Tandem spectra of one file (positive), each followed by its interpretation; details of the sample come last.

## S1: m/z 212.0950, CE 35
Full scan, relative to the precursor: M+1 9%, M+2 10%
++++ (>50%): 212.0951 [precursor]. +++ (15-50%): 70.0659 [C4H8N+]. ++ (4-15%): 72.0815 [C4H10N+], 90.0919 [C4H12NO+], 116.0709 [C5H10NO2+ loss of C2H8O2S], 123.0112 [C3H7O3S+ loss of C4H11NO], 168.0688 [C5H14NO3S+ loss of C2H4O]. + (<4%): 58.0656, 59.0500.
Result: Ion formula probably C7H18NO4S+. Confidence 0.83. Elutes at 5.1 min.
Chance of each structure for C7H17NO4S [M+H]+: C[N+](C)(CCO)CCCS(=O)(=O)[O-] 0.46; something else 0.54

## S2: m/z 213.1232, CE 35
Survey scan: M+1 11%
++++ (>50%): 70.0659 [C4H8N+]. +++ (15-50%): 116.0708 [C5H10NO2+ loss of C5H7NO], 213.1234 [precursor]. + (<4%): 110.0715.
Result: [M+H]+ of C10H16N2O3; a weak lead is Pro-Pro, O=C(O)C1CCCN1C(=O)C1CCCN1 or something close to it. Confidence 0.61. Elutes at 5.4 min.
Chance of each structure for C10H16N2O3 [M+H]+: Pro-Pro, O=C(O)C1CCCN1C(=O)C1CCCN1 0.61; something else 0.39

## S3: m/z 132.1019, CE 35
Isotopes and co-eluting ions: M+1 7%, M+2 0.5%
++++ (>50%): 86.0970 [C5H12N+ loss of CH2O2]. ++ (4-15%): 132.1019 [precursor].
Result: Ion C6H14NO2+, likely [M+H]+ of C6H13NO2; structure open. Confidence 0.99. Elutes at 5.1 min.
Chance of each structure for C6H13NO2 [M+H]+: Leucine, CC(C)CC(N)C(=O)O 0.30; Isoleucine, CCC(C)C(N)C(=O)O 0.08; something else 0.62

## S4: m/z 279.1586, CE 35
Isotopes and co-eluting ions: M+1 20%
++++ (>50%): 149.0233 [C8H5O3+]. ++ (4-15%): 57.0708 [C4H9+]. + (<4%): 150.0267.
Result: [M+H]+ of C16H22O4; a weak lead is Dibutyl phthalate, CCCCOC(=O)c1ccccc1C(=O)OCCCC or something close to it. Confidence 0.55. Elutes at 5.4 min.
Chance of each structure for C16H22O4 [M+H]+: Dibutyl phthalate, CCCCOC(=O)c1ccccc1C(=O)OCCCC 0.55; Diisobutyl phthalate, CC(C)COC(=O)c1ccccc1C(=O)OCC(C)C 0.11; something else 0.34

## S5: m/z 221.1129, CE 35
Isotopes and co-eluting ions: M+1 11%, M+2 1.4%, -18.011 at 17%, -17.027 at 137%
++++ (>50%): 74.0608 [C3H8NO+]. +++ (15-50%): 120.0657 [C4H10NO3+]. ++ (4-15%): 56.0504 [C3H6N+], 84.0449 [C4H6NO+], 102.0553 [C4H8NO2+], 130.0501 [C5H8NO3+ loss of C3H9NO2], 130.0649, 158.0601, 159.0766 [C6H11N2O3+ loss of C2H6O2], 175.0866, 203.1026 [C8H15N2O4+ loss of H2O], 221.1136 [precursor]. + (<4%): 97.0290.
Result: [M+H]+ of C8H16N2O5; a weak lead is threonyl-threonine, CC(O)C(N)C(=O)NC(C(=O)O)C(C)O or something close to it. Likely class: Carboxylic acids and derivatives. Confidence 0.64. Elutes at 4.9 min.
Chance of each structure for C8H16N2O5 [M+H]+: threonyl-threonine, CC(O)C(N)C(=O)NC(C(=O)O)C(C)O 0.64; CC(O)C(N)C(=O)OC(C)C(N)C(=O)O 0.03; something else 0.33

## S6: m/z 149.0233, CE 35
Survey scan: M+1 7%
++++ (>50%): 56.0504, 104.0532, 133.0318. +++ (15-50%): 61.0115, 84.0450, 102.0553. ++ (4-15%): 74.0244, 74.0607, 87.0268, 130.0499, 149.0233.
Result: Ion formula probably C8H5O3+. Possibly formed in the source. Much of the strong signal is not assigned to this ion. Elutes at 5.5 min.

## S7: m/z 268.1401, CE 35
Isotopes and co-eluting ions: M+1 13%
++++ (>50%): 137.0458 [C5H5N4O+]. ++ (4-15%): 86.0970 [C5H12N+], 132.1019 [C6H14NO2+], 136.0618 [C5H6N5+].
Result: Ion C11H18N5O3+, likely [M+H]+ of C11H17N5O3; structure open. Confidence 0.90. Elutes at 5.2 min.

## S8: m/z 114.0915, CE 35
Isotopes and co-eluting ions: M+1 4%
++++ (>50%): 114.0916 [precursor]. ++ (4-15%): 79.0549 [C6H7+ loss of H2O + NH3]. + (<4%): 55.0552 [C4H7+ loss of C2H5NO], 68.0502 [C4H6N+ loss of C2H6O], 69.0706 [C5H9+ loss of CH3NO], 70.0659 [C4H8N+ loss of C2H4O], 96.0812 [C6H10N+ loss of H2O], 97.0653 [C6H9O+ loss of NH3].
Result: [M+H]+ of C6H11NO, probably Caprolactam, OC1=NCCCCC1. Confidence 0.70. Elutes at 5.3 min.
Chance of each structure for C6H11NO [M+H]+: Caprolactam, OC1=NCCCCC1 0.70; something else 0.30

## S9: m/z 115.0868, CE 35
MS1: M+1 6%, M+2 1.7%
++++ (>50%): 70.0659 [C4H8N+ loss of CH3NO]. +++ (15-50%): 115.0869 [precursor]. ++ (4-15%): 97.0764 [C5H9N2+ loss of H2O].
Result: Ion C5H11N2O+, likely [M+H]+ of C5H10N2O; structure open. Likely class: Carboxylic acids and derivatives. Confidence 0.90. Elutes at 5.1 min.
Chance of each structure: 3-aminopiperidin-2-one, NC1CCCNC1=O as [M+H]+ 0.37; prolinamide, NC(=O)C1CCCN1 as [M+H]+ 0.06; Ornithine, NCCCC(N)C(=O)O as [M+H-H2O]+ 0.05; something else 0.52

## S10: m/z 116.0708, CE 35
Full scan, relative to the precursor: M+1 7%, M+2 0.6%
++++ (>50%): 70.0659 [C4H8N+ loss of CH2O2]. +++ (15-50%): 116.0708 [precursor].
Result: [M+H]+ of C5H9NO2; a weak lead is Proline, O=C(O)C1CCCN1 or something close to it. Confidence 0.55. Elutes at 5.4 min.
Chance of each structure for C5H9NO2 [M+H]+: Proline, O=C(O)C1CCCN1 0.23; something else 0.77

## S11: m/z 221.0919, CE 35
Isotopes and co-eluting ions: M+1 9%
++++ (>50%): 175.0866 [C10H11N2O+ loss of CH2O2]. +++ (15-50%): 74.0608 [C3H8NO+], 130.0652 [C9H8N+ loss of C2H5NO3], 158.0601 [C10H8NO+ loss of CH5NO2], 221.0921 [precursor]. ++ (4-15%): 120.0657, 132.0445 [C8H6NO+ loss of C3H7NO2], 157.0760 [C10H9N2+ loss of CH2O2 + H2O], 176.0899.
Result: [M+H]+ of C11H12N2O3; best candidate, uncertain: Oxindolylalanine, NC(CC1C(=O)Nc2ccccc21)C(=O)O. Confidence 0.62. Elutes at 5.1 min.
Chance of each structure for C11H12N2O3 [M+H]+: Oxindolylalanine, NC(CC1C(=O)Nc2ccccc21)C(=O)O 0.62; O=C(O)C1CC2c3ccccc3NOC2N1 0.04; 2-(3-amino-2-oxo-3,4-dihydro-1H-quinolin-4-yl)acetic acid, NC1C(=O)Nc2ccccc2C1CC(=O)O 0.04; O=C(O)C1CC2(O)c3ccccc3NC2N1 0.03; something else 0.27

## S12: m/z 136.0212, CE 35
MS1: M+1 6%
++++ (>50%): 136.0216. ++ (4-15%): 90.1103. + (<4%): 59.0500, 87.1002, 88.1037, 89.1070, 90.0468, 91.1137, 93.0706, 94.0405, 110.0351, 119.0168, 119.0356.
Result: No confident match or formula. Elutes at 5.3 min.

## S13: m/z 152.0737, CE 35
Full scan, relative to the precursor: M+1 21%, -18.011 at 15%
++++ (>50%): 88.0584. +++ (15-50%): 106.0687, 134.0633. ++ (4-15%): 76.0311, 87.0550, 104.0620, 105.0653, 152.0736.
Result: Losses from the precursor: H2O to 134.0633, CH2O2 to 106.0687, CH2O2 + H2O to 88.0584. Elutes at 5.0 min.

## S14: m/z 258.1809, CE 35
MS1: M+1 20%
++++ (>50%): 70.0659 [C4H8N+]. +++ (15-50%): 84.0813 [C5H10N+], 89.1078 [C4H13N2+], 170.0811 [C8H12NO3+ loss of C4H12N2], 215.1389 [C10H19N2O3+ loss of C2H5N]. ++ (4-15%): 72.0815 [C4H10N+], 98.0968 [C6H12N+], 154.0861 [C8H12NO2+], 172.0967 [C8H14NO3+ loss of C4H10N2], 201.1233 [C9H17N2O3+ loss of C3H7N], 258.1815 [precursor].
Result: Ion formula probably C12H24N3O3+. Confidence 0.51. Elutes at 5.4 min.

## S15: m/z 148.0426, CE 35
++++ (>50%): 84.0450 [C4H6NO+ loss of CH4OS]. +++ (15-50%): 102.0553 [C4H8NO2+ loss of CH2S], 130.0499. ++ (4-15%): 74.0066 [C2H4NS+ loss of C3H6O2], 120.0115 [C3H6NO2S+ loss of C2H4], 148.0427 [precursor]. + (<4%): 85.0484.
Result: Ion formula probably C5H10NO2S+. Confidence 0.83. The spectrum may be mixed. Elutes at 5.4 min.

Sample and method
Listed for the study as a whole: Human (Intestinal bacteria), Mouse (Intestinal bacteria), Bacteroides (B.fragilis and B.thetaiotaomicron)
Acquired on: Thermo Q-Exactive HF
Material: microbial cells
Time: 24 h
Method: HILIC-HRMS
Treatment: 13C-labelled inulin tracer
Run details: sample source: Human feces
Data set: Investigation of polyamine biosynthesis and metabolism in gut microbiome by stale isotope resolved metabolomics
